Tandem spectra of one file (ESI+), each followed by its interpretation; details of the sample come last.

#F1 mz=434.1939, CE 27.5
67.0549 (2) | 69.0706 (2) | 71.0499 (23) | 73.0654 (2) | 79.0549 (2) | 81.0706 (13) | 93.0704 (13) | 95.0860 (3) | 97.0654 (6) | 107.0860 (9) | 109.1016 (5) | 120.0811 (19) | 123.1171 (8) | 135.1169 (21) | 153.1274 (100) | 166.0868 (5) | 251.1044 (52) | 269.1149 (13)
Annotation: Low-mass fragments fit 166.0868 C9H12NO2+, 153.1274 C10H17O+, 135.1169 C10H15+, 123.1171 C9H15+, 120.0811 C8H10N+, 109.1016 C8H13+, 107.0860 C8H11+, 97.0654 C6H9O+, 93.0704 C7H9+, 81.0706 C6H9+, 71.0499 C4H7O+. Possible markers: 120.0811 (phenylalanine immonium). Ranked ion formulas (unconfirmed): C19H33NO8P+, score 0.27; C24H29NNaO5+, score 0.08. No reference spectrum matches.

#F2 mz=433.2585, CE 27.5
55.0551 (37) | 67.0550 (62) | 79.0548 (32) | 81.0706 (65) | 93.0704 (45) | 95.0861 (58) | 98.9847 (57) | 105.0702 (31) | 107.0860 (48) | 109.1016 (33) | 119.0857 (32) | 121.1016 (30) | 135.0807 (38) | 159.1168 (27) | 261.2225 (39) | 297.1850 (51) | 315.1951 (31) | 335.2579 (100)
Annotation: Best ion formula, uncertain: C25H37O6+. The call may need more than this one scan. Confidence 0.60.
Peak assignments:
55.0551 = C4H7+
67.0550 = C5H7+
79.0548 = C6H7+
81.0706 = C6H9+
93.0704 = C7H9+
95.0861 = C7H11+
105.0702 = C8H9+
107.0860 = C8H11+
109.1016 = C8H13+
119.0857 = C9H11+
121.1016 = C9H13+
135.0807 = C9H11O+
159.1168 = C12H15+
261.2225 = C18H29O+
297.1850 = C20H25O2+
315.1951 = C20H27O3+
335.2579 = C21H35O3+
Ranked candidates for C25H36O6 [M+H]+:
Oleandrigenin, CC(=O)OC1CC2(O)C3CCC4CC(O)CCC4(C)C3CCC2(C)C1C1=CC(=O)OC1, p=0.14
not listed, p=0.86

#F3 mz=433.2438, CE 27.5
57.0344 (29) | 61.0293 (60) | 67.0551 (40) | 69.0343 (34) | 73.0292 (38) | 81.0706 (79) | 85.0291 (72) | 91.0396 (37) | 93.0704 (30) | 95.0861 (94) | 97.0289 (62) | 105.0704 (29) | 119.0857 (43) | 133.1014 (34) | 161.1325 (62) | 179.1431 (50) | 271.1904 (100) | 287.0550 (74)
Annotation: Best ion formula, uncertain: C21H37O9+. Confidence 0.63.
Peak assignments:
57.0344 = C3H5O+
61.0293 = C2H5O2+
67.0551 = C5H7+
69.0343 = C4H5O+
73.0292 = C3H5O2+
81.0706 = C6H9+
85.0291 = C4H5O2+
91.0396 = C3H7O3+
93.0704 = C7H9+
95.0861 = C7H11+
97.0289 = C5H5O2+
105.0704 = C8H9+
119.0857 = C9H11+
133.1014 = C10H13+
161.1325 = C12H17+
179.1431 = C12H19O+
271.1904 = C15H27O4+

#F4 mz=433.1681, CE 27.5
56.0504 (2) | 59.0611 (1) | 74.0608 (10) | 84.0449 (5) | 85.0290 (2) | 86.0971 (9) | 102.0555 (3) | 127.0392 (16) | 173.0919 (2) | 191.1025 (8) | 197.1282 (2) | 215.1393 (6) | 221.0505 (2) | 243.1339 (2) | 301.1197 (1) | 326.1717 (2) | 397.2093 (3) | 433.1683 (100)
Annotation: Low-mass fragments fit 173.0919 C7H13N2O3+, 127.0392 C6H7O3+, 102.0555 C4H8NO2+, 86.0971 C5H12N+, 85.0290 C4H5O2+, 84.0449 C4H6NO+, 74.0608 C3H8NO+, 59.0611 C2H7N2+. Possible markers: 86.0971 (leucine or isoleucine immonium), 84.0449 (glutamate or glutamine fragment). Ranked ion formulas (unconfirmed): C15H25N6O9+, score 0.17. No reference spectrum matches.

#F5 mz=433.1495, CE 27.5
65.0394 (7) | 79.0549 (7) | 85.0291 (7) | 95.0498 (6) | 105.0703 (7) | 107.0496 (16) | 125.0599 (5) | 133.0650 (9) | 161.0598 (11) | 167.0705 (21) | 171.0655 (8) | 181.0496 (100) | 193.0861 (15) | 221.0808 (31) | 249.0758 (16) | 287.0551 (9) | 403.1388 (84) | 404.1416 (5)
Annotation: Ion C22H25O9+, likely [M+H]+ of C22H24O9; structure open. Confidence 0.85.
Peak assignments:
65.0394 = C5H5+
79.0549 = C6H7+
85.0291 = C4H5O2+
95.0498 = C6H7O+
105.0703 = C8H9+
107.0496 = C7H7O+
125.0599 = C7H9O2+
133.0650 = C9H9O+
161.0598 = C10H9O2+
167.0705 = C9H11O3+
171.0655 = C8H11O4+
181.0496 = C9H9O4+
193.0861 = C11H13O3+
221.0808 = C12H13O4+
249.0758 = C13H13O5+
287.0551 = C15H11O6+
403.1388 = C21H23O8+
Ranked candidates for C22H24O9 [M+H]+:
C=C(C(=O)c1cc(OC)c(O)c(OC)c1)C(CO)C(=O)c1cc(OC)c(O)c(OC)c1, p=0.18
COc1cc(C2OC(=O)C3C(c4cc(OC)c(O)c(OC)c4)OCC23)cc(OC)c1O (in silico), p=0.09
not listed, p=0.73

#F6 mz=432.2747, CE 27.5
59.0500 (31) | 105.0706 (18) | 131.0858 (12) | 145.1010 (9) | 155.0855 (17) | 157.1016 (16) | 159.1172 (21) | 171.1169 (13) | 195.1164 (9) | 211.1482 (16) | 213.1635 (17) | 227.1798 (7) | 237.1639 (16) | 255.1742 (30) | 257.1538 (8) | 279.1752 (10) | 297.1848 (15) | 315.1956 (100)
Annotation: Best ion formula, uncertain: C25H38NO5+. Confidence 0.76.
Peak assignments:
59.0500 = C3H7O+
105.0706 = C8H9+
131.0858 = C10H11+
145.1010 = C11H13+
155.0855 = C12H11+
157.1016 = C12H13+
159.1172 = C12H15+
171.1169 = C13H15+
195.1164 = C15H15+
211.1482 = C16H19+
213.1635 = C16H21+
227.1798 = C17H23+
237.1639 = C18H21+
255.1742 = C18H23O+
257.1538 = C17H21O2+
297.1848 = C20H25O2+
315.1956 = C20H27O3+

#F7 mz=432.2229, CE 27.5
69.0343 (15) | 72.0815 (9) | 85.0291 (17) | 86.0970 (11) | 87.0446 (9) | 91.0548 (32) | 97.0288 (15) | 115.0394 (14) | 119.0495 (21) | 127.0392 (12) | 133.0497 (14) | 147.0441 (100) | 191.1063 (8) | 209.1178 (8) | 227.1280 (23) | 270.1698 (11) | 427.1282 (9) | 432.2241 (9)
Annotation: Neutral losses: C6H10O5 to 270.1698. Low-mass fragments fit 127.0392 C6H7O3+, 115.0394 C5H7O3+, 97.0288 C5H5O2+, 91.0548 C7H7+, 87.0446 C4H7O2+, 86.0970 C5H12N+, 85.0291 C4H5O2+, 72.0815 C4H10N+. Possible markers: 91.0548 (benzyl or tropylium). No confident formula. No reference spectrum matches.

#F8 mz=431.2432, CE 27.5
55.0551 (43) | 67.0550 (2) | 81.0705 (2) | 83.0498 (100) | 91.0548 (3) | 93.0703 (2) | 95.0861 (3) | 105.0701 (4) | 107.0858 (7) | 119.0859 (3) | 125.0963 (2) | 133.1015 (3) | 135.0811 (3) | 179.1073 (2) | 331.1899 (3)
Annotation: Ion C25H35O6+, likely [M+H]+ of C25H34O6; structure open. Confidence 0.84.
Peak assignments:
55.0551 = C4H7+
83.0498 = C5H7O+
105.0701 = C8H9+
107.0858 = C8H11+

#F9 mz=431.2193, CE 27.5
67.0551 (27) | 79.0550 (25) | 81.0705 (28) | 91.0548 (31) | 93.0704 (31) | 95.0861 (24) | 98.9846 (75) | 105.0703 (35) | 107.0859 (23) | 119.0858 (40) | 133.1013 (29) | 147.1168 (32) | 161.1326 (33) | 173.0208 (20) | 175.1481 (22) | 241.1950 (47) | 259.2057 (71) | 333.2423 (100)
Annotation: Likely the lipid LPA 18:4 (C21H35O7P, [M+H]+). Confidence 0.80.
Peak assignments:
67.0551 = C5H7+
79.0550 = C6H7+
81.0705 = C6H9+
91.0548 = C7H7+
93.0704 = C7H9+
95.0861 = C7H11+
98.9846 = H4O4P+
105.0703 = C8H9+
107.0859 = C8H11+
119.0858 = C9H11+
133.1013 = C10H13+
147.1168 = C11H15+
161.1326 = C12H17+
173.0208 = C3H10O6P+
175.1481 = C13H19+
241.1950 = C18H25+
259.2057 = C18H27O+
333.2423 = C21H33O3+

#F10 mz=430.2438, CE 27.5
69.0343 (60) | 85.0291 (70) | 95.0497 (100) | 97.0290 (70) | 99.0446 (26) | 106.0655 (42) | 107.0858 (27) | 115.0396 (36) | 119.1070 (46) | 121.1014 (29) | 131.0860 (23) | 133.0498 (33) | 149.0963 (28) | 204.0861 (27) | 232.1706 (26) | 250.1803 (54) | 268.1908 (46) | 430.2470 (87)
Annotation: Best ion formula, uncertain: C21H36NO8+. Confidence 0.76.
Peak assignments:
69.0343 = C4H5O+
85.0291 = C4H5O2+
95.0497 = C6H7O+
97.0290 = C5H5O2+
99.0446 = C5H7O2+
106.0655 = C7H8N+
107.0858 = C8H11+
115.0396 = C5H7O3+
119.1070 = C6H15O2+
121.1014 = C9H13+
131.0860 = C10H11+
133.0498 = C5H9O4+
149.0963 = C10H13O+
232.1706 = C15H22NO+
250.1803 = C15H24NO2+
268.1908 = C15H26NO3+
430.2470 = C21H36NO8+ precursor

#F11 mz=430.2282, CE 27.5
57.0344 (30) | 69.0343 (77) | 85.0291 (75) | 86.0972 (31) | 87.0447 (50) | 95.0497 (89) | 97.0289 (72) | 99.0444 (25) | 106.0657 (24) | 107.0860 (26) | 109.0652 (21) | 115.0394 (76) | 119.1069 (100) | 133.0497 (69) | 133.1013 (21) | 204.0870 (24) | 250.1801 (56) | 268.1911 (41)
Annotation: Best ion formula, uncertain: C17H36NO11+. Confidence 0.57.
Peak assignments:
57.0344 = C3H5O+
69.0343 = C4H5O+
85.0291 = C4H5O2+
86.0972 = C5H12N+
87.0447 = C4H7O2+
95.0497 = C6H7O+
97.0289 = C5H5O2+
99.0444 = C5H7O2+
106.0657 = C7H8N+
107.0860 = C8H11+
109.0652 = C7H9O+
115.0394 = C5H7O3+
119.1069 = C6H15O2+
133.0497 = C5H9O4+
133.1013 = C10H13+
204.0870 = C8H14NO5+
250.1801 = C15H24NO2+
268.1911 = C15H26NO3+

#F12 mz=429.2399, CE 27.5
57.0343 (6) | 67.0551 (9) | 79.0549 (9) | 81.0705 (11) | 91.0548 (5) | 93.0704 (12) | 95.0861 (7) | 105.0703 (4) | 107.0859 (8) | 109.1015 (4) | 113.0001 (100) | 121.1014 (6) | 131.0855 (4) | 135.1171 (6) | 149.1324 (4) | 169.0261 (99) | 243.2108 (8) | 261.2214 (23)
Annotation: Ranked ion formulas (unconfirmed): C22H38O6P+, score 0.61. The first would be C22H37O6P as [M+H]+. Assuming C22H38O6P+: fragments: 261.2214 C18H29O+, 243.2108 C18H27+, 169.0261 C4H10O5P+, 149.1324 C11H17+, 135.1171 C10H15+, 131.0855 C10H11+, 121.1014 C9H13+, 113.0001 CH6O4P+, 107.0859 C8H11+, 105.0703 C8H9+, 95.0861 C7H11+, 93.0704 C7H9+, 91.0548 C7H7+, 81.0705 C6H9+, 79.0549 C6H7+, 67.0551 C5H7+, 57.0343 C3H5O+. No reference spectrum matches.

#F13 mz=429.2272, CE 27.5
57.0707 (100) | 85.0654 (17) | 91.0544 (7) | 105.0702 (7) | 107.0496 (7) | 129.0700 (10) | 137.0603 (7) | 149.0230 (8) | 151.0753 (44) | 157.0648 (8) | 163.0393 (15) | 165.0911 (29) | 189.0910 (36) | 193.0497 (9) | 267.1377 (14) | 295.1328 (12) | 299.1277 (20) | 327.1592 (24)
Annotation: Best ion formula, uncertain: C25H33O6+. Confidence 0.82.
Peak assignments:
57.0707 = C4H9+
85.0654 = C5H9O+
91.0544 = C7H7+
105.0702 = C8H9+
107.0496 = C7H7O+
129.0700 = C10H9+
137.0603 = C8H9O2+
149.0230 = C8H5O3+
151.0753 = C9H11O2+
157.0648 = C11H9O+
163.0393 = C9H7O3+
165.0911 = C10H13O2+
189.0910 = C12H13O2+
193.0497 = C10H9O4+
267.1377 = C18H19O2+
295.1328 = C19H19O3+
299.1277 = C18H19O4+
327.1592 = C20H23O4+

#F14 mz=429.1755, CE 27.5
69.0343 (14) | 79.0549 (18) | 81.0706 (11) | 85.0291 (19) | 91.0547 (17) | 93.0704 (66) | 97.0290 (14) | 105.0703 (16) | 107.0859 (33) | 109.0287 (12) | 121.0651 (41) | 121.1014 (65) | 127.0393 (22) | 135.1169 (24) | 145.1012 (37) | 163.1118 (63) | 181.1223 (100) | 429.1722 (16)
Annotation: Ion C20H29O10+, likely [M+H]+ of C20H28O10; structure open. Confidence 0.86.
Peak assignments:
69.0343 = C4H5O+
79.0549 = C6H7+
81.0706 = C6H9+
85.0291 = C4H5O2+
91.0547 = C7H7+
93.0704 = C7H9+
97.0290 = C5H5O2+
105.0703 = C8H9+
107.0859 = C8H11+
109.0287 = C6H5O2+
121.0651 = C8H9O+
121.1014 = C9H13+
127.0393 = C6H7O3+
135.1169 = C10H15+
145.1012 = C11H13+
163.1118 = C11H15O+
181.1223 = C11H17O2+
429.1722 = C20H29O10+ precursor

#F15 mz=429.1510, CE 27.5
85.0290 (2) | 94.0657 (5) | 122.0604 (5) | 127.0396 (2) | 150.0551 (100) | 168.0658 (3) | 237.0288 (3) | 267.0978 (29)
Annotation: Neutral losses: C6H10O5 to 267.0978. Low-mass fragments fit 94.0657 C6H8N+. No confident formula. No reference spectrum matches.

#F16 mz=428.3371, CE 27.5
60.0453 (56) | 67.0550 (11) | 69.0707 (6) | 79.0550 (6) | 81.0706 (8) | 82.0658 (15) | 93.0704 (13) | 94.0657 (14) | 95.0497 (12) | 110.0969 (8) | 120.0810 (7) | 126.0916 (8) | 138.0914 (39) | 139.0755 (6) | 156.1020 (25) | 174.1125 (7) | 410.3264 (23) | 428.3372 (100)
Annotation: Best ion formula, uncertain: C24H46NO5+. Confidence 0.59.
Peak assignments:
60.0453 = C2H6NO+
67.0550 = C5H7+
69.0707 = C5H9+
79.0550 = C6H7+
81.0706 = C6H9+
82.0658 = C5H8N+
93.0704 = C7H9+
94.0657 = C6H8N+
95.0497 = C6H7O+
110.0969 = C7H12N+
120.0810 = C8H10N+
126.0916 = C7H12NO+
138.0914 = C8H12NO+
139.0755 = C8H11O2+
156.1020 = C8H14NO2+
174.1125 = C8H16NO3+
410.3264 = C24H44NO4+
428.3372 = C24H46NO5+ precursor

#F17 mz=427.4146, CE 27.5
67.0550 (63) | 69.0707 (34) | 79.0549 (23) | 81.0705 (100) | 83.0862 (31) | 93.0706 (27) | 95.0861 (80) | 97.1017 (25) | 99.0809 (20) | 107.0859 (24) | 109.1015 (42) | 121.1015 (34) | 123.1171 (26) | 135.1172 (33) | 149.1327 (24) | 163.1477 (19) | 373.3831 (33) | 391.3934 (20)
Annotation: Ion C27H55O3+, likely [M+H]+ of C27H54O3; structure open. Confidence 0.84.
Peak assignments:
67.0550 = C5H7+
69.0707 = C5H9+
79.0549 = C6H7+
81.0705 = C6H9+
83.0862 = C6H11+
93.0706 = C7H9+
95.0861 = C7H11+
97.1017 = C7H13+
99.0809 = C6H11O+
107.0859 = C8H11+
109.1015 = C8H13+
121.1015 = C9H13+
123.1171 = C9H15+
135.1172 = C10H15+
149.1327 = C11H17+
163.1477 = C12H19+
373.3831 = C27H49+
391.3934 = C27H51O+

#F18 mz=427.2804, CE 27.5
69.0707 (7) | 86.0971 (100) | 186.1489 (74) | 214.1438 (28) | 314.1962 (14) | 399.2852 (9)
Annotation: Ion C22H39N2O6+, likely [M+H]+ of C22H38N2O6; structure open. Likely class: Peptidomimetics. Confidence 0.84.
Peak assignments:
69.0707 = C5H9+
86.0971 = C5H12N+
186.1489 = C10H20NO2+
214.1438 = C11H20NO3+
314.1962 = C16H28NO5+
399.2852 = C21H39N2O5+
Ranked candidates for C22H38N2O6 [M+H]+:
Angolide, CCC(C)C1N=C(O)C(C(C)C)OC(=O)C(C(C)CC)N=C(O)C(C(C)C)OC1=O, p=0.43
CC(C)C1OC(=O)C(C(C)C)N(C)C(=O)C(C(C)C)OC(=O)C(C(C)C)N(C)C1=O, p=0.16
not listed, p=0.41

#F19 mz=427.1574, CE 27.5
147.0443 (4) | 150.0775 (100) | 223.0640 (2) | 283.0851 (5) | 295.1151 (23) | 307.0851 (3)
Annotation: [M+H]+ of C16H22N6O8; best candidate, uncertain: CC(O)C(NC(=O)N(C)c1ncnc2c1ncn2C1OC(CO)C(O)C1O)C(=O)O. Likely class: Purine nucleosides. Confidence 0.50.
Peak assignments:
150.0775 = C6H8N5+
295.1151 = C11H15N6O4+
Ranked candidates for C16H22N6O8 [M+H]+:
CC(O)C(NC(=O)N(C)c1ncnc2c1ncn2C1OC(CO)C(O)C1O)C(=O)O, p=0.50
not listed, p=0.50

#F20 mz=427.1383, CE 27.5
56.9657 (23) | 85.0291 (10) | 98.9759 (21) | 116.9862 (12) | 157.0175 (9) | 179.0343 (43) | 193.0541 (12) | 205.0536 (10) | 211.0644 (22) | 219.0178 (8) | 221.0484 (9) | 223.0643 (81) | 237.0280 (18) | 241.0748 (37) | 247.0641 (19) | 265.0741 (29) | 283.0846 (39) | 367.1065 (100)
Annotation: Low-mass fragments fit 85.0291 C4H5O2+. No confident formula. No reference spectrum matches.

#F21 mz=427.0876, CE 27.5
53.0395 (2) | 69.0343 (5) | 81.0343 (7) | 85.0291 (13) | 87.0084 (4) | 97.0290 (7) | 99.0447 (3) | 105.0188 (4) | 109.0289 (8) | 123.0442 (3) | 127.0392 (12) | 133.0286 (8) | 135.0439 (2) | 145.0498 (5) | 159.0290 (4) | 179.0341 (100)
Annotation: Tentatively O=C(O)CC(=O)OCC1OC(Oc2cc3ccc(=O)oc3cc2O)C(O)C(O)C1O or a related isomer (C18H18O12, [M+H]+). Likely class: Coumarins and derivatives. Confidence 0.53.
Peak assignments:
69.0343 = C4H5O+
81.0343 = C5H5O+
85.0291 = C4H5O2+
87.0084 = C3H3O3+
97.0290 = C5H5O2+
105.0188 = C3H5O4+
109.0289 = C6H5O2+
127.0392 = C6H7O3+
133.0286 = C8H5O2+
145.0498 = C6H9O4+
179.0341 = C9H7O4+
Ranked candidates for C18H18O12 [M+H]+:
O=C(O)CC(=O)OCC1OC(Oc2cc3ccc(=O)oc3cc2O)C(O)C(O)C1O, p=0.16
O=C(O)CC(=O)OCC1OC(Oc2c(O)ccc3ccc(=O)oc23)C(O)C(O)C1O (in silico), p=0.06
O=C(O)CC(=O)OCC1OC(Oc2ccc3ccc(=O)oc3c2O)C(O)C(O)C1O (in silico), p=0.06
not listed, p=0.72

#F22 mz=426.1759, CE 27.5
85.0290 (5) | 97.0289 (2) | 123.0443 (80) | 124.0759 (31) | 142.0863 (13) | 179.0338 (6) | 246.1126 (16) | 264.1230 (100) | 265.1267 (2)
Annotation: Ion C20H28NO9+, likely [M+H]+ of C20H27NO9; structure open. Confidence 0.81.
Peak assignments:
85.0290 = C4H5O2+
123.0443 = C7H7O2+
124.0759 = C7H10NO+
142.0863 = C7H12NO2+
179.0338 = C9H7O4+
246.1126 = C14H16NO3+
264.1230 = C14H18NO4+

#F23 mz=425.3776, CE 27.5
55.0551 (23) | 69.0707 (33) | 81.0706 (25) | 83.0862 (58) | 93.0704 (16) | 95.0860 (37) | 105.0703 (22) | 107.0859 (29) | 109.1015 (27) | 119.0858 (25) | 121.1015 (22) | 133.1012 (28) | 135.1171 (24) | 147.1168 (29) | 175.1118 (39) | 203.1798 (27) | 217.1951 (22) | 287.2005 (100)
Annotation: Ion formula C30H49O+; adduct and structure open. Likely class: Steroids and steroid derivatives. Confidence 1.00.
Peak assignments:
55.0551 = C4H7+
69.0707 = C5H9+
81.0706 = C6H9+
83.0862 = C6H11+
93.0704 = C7H9+
95.0860 = C7H11+
105.0703 = C8H9+
107.0859 = C8H11+
109.1015 = C8H13+
119.0858 = C9H11+
121.1015 = C9H13+
133.1012 = C10H13+
135.1171 = C10H15+
147.1168 = C11H15+
175.1118 = C12H15O+
203.1798 = C15H23+
217.1951 = C16H25+

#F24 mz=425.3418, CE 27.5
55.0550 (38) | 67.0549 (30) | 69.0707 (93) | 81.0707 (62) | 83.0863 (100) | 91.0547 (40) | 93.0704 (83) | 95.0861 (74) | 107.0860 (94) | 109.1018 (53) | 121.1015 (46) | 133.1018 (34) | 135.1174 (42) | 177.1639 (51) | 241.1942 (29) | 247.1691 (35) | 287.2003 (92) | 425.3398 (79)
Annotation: Low-mass fragments fit 135.1174 C10H15+, 133.1018 C10H13+, 121.1015 C9H13+, 109.1018 C8H13+, 107.0860 C8H11+, 95.0861 C7H11+, 93.0704 C7H9+, 91.0547 C7H7+, 83.0863 C6H11+, 81.0707 C6H9+, 67.0549 C5H7+. Possible markers: 91.0547 (benzyl or tropylium). No confident formula. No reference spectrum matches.

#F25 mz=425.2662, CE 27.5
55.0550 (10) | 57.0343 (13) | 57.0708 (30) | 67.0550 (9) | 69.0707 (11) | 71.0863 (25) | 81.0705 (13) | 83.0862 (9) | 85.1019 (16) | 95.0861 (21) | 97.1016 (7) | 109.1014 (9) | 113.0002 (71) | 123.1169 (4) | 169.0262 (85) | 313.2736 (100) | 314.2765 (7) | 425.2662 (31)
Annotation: Tentatively CCCCCCCCCCCCCCCC(=O)OCC(O)COP(=O)(O)OC or a related isomer (C20H41O7P, [M+H]+). Likely class: Glycerophospholipids. Confidence 0.68.
Peak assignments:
55.0550 = C4H7+
57.0343 = C3H5O+
57.0708 = C4H9+
67.0550 = C5H7+
69.0707 = C5H9+
71.0863 = C5H11+
81.0705 = C6H9+
83.0862 = C6H11+
85.1019 = C6H13+
95.0861 = C7H11+
97.1016 = C7H13+
109.1014 = C8H13+
113.0002 = CH6O4P+
123.1169 = C9H15+
169.0262 = C4H10O5P+
313.2736 = C19H37O3+
425.2662 = C20H42O7P+ precursor
Ranked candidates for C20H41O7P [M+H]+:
CCCCCCCCCCCCCCCC(=O)OCC(O)COP(=O)(O)OC, p=0.68
CCCCCCCCCCCCCCCC(=O)OC(CO)COP(=O)(O)OC (in silico), p=0.03
not listed, p=0.29

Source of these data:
Source given for the study: Solidago canadensis
Instrument: Q Exactive
Data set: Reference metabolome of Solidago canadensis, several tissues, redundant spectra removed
